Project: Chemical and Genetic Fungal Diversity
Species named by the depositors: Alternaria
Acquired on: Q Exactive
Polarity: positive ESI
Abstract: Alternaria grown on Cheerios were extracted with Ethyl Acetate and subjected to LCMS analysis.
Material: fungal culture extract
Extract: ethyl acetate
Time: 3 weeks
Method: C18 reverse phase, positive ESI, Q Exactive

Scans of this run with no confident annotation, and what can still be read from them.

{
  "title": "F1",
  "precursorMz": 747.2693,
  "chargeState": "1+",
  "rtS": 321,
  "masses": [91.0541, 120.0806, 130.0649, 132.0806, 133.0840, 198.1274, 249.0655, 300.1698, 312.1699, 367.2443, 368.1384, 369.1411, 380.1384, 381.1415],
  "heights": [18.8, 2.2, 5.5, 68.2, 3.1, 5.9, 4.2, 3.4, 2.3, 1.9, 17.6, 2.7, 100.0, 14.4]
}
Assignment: Small ions: 132.0806 C9H10N+, 130.0649 C9H8N+, 91.0541 C7H7+. Commonly read as 91.0541 (benzyl or tropylium), though other structures fit.

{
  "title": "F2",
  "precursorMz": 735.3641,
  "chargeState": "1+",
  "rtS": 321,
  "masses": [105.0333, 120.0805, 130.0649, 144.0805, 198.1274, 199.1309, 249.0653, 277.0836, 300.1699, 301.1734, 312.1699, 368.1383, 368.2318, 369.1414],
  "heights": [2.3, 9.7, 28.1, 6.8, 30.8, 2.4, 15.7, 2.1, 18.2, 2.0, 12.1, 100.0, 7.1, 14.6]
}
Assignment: Small ions: 144.0805 C10H10N+, 130.0649 C9H8N+, 120.0805 C8H10N+. Commonly read as 130.0649 (indole methylene), though other structures fit.

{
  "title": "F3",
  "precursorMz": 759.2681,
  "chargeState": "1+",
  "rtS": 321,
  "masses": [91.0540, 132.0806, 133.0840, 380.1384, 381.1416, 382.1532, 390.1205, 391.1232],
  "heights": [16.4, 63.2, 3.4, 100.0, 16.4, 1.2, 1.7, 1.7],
  "assignment": ["C7H7+", "C9H10N+", "", "C24H18N3O2+", "", "", "", ""]
}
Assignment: Best ion formula, uncertain: C48H35N6O4+. This ion alone may not settle the call. Confidence 0.51.

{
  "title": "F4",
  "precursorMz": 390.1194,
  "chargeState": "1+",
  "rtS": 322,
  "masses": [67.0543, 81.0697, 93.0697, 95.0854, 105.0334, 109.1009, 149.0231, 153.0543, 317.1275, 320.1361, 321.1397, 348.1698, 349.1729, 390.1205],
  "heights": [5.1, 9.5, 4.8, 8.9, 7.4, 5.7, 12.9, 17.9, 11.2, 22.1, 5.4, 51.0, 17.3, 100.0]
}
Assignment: Small ions: 153.0543 C8H9O3+, 109.1009 C8H13+, 95.0854 C7H11+, 93.0697 C7H9+, 81.0697 C6H9+, 67.0543 C5H7+.

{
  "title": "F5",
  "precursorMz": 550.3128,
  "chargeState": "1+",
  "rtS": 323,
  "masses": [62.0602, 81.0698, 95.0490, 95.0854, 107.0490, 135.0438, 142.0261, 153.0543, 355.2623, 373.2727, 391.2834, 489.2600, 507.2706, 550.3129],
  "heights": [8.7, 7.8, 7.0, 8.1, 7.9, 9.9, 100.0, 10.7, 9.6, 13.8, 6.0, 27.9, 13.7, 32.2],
  "assignment": ["C2H8NO+", "C6H9+", "C6H7O+", "C7H11+", "C7H7O+", "C8H7O2+", "C2H9NO4P+", "C8H9O3+", "C24H35O2+", "C24H37O3+", "C24H39O4+", "C24H42O8P+", "C24H44O9P+", "C26H49NO9P+ (precursor)"]
}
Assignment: C26H49NO9P+; most likely C26H48NO9P as [M+H]+. No structure assigned. Confidence 0.89.

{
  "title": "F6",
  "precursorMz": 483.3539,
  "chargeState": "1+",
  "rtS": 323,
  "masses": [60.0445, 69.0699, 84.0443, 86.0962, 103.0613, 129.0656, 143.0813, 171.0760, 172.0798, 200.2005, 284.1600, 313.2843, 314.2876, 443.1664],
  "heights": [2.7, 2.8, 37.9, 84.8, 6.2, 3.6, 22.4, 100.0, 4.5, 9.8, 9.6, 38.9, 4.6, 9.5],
  "assignment": ["", "", "C4H6NO+", "C5H12N+", "", "", "C6H11N2O2+", "C7H11N2O3+", "", "C12H26NO+", "C13H22N3O4+", "C18H37N2O2+", "", ""]
}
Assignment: Best ion formula, uncertain: C25H47N4O5+. Confidence 0.70.

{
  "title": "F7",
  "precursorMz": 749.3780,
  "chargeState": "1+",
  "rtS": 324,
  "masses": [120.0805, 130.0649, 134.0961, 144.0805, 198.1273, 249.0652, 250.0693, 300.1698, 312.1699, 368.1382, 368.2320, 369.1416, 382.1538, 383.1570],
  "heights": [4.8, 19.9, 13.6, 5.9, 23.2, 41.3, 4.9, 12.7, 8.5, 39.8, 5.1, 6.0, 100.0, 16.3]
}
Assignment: Small ions: 144.0805 C10H10N+, 134.0961 C9H12N+, 130.0649 C9H8N+. Commonly read as 130.0649 (indole methylene), though other structures fit.

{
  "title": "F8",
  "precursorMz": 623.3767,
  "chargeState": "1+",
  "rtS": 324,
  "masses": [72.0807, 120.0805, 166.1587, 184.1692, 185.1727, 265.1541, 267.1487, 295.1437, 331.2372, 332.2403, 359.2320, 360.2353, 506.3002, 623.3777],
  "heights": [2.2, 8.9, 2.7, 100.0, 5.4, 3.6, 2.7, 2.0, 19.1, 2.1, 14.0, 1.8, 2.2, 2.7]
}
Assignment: Small ions: 120.0805 C8H10N+. Ranked ion formulas (unconfirmed): C33H52N4NaO6+ (94% of fragment height).

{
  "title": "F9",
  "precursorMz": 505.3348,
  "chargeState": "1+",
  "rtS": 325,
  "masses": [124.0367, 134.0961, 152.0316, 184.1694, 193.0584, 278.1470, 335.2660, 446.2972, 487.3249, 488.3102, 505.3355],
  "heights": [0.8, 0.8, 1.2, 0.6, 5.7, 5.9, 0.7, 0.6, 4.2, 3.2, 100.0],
  "assignment": ["C4H7NNaO2+", "C9H12N+", "C5H7NNaO3+", "C11H22NO+", "C7H10N2NaO3+", "C12H21N3NaO3+", "C18H36N2NaO2+", "C23H41N3NaO4+", "C25H44N4NaO4+", "C25H43N3NaO5+", "C25H46N4NaO5+ (precursor)"]
}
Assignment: Best ion formula, uncertain: C25H46N4NaO5+. Confidence 0.88.

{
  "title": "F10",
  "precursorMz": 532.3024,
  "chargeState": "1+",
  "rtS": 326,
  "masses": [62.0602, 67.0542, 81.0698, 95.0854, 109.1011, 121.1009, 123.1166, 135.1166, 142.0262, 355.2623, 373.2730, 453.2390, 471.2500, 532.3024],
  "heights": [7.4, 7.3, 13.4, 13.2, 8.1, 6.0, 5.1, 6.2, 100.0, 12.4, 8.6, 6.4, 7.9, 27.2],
  "assignment": ["C2H8NO+", "C5H7+", "C6H9+", "C7H11+", "C8H13+", "C9H13+", "C9H15+", "C10H15+", "C2H9NO4P+", "C24H35O2+", "C24H37O3+", "C24H38O6P+", "C24H40O7P+", "C26H47NO8P+ (precursor)"]
}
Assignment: C26H47NO8P+; most likely C26H46NO8P as [M+H]+. No structure assigned. Confidence 0.82.
Chance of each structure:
  CC1CCCC=CCCCCCCCCC(O)CC2OC2C(OP(=O)(O)OCCN)CC=CC(=O)O1 as [M+H]+ (in silico), p=10%
  JBIR-19, CC1CCCC=CCCCCCCCCC(O)C(O)C2OC2C(OP(=O)(O)OCCN)CCCC(=O)O1 as [M+H-H2O]+, p=4%
  CC1CCCC=CCCCCCCCCCC(O)C2OC2C(OP(=O)(O)OCCN)CC=CC(=O)O1 as [M+H]+ (in silico), p=3%
  other, p=83%

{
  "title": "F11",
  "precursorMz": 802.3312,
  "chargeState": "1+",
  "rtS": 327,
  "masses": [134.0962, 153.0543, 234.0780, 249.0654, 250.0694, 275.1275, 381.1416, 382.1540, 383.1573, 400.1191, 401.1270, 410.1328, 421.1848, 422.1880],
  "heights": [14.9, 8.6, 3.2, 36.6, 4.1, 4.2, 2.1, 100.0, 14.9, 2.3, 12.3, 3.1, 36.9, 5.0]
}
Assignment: Small ions: 153.0543 C8H9O3+, 134.0962 C9H12N+.

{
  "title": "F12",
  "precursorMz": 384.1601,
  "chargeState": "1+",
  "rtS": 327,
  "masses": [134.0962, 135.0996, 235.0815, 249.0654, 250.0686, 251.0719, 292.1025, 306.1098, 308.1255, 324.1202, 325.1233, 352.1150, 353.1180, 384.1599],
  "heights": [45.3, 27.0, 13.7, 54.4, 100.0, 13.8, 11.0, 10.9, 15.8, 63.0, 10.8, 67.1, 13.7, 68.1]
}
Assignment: Small ions: 134.0962 C9H12N+.

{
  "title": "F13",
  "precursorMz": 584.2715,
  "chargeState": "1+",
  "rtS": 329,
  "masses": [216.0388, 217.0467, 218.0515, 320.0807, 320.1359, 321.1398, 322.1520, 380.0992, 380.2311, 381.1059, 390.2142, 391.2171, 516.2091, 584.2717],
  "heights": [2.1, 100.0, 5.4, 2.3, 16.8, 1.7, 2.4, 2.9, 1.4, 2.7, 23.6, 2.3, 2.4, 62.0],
  "assignment": ["", "C10H10NaO4+", "", "", "C17H19N3NaO2+", "", "", "", "", "", "C22H29N3NaO2+", "", "", "C32H39N3NaO6+ (precursor)"]
}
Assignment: C32H39N3NaO6+; most likely C32H39N3O6 as [M+Na]+. No structure assigned. This ion alone may not settle the call. Confidence 0.77.

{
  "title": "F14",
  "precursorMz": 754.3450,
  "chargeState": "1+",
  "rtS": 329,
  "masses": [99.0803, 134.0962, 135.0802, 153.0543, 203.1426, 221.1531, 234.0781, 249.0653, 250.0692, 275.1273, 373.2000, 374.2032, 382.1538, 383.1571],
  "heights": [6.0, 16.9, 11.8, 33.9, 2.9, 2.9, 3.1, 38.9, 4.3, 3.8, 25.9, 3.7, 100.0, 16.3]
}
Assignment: Small ions: 153.0543 C8H9O3+, 135.0802 C9H11O+, 134.0962 C9H12N+, 99.0803 C6H11O+.

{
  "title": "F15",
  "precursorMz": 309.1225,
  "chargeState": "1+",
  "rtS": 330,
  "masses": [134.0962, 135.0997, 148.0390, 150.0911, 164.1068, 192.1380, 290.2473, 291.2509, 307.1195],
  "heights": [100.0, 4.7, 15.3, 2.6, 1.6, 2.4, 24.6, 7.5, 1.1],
  "assignment": ["C9H12N+", "", "C8H6NO2+", "", "", "", "", "", ""]
}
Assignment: C18H17N2O3+; most likely C18H16N2O3 as [M+H]+. No structure assigned. Confidence 0.79.
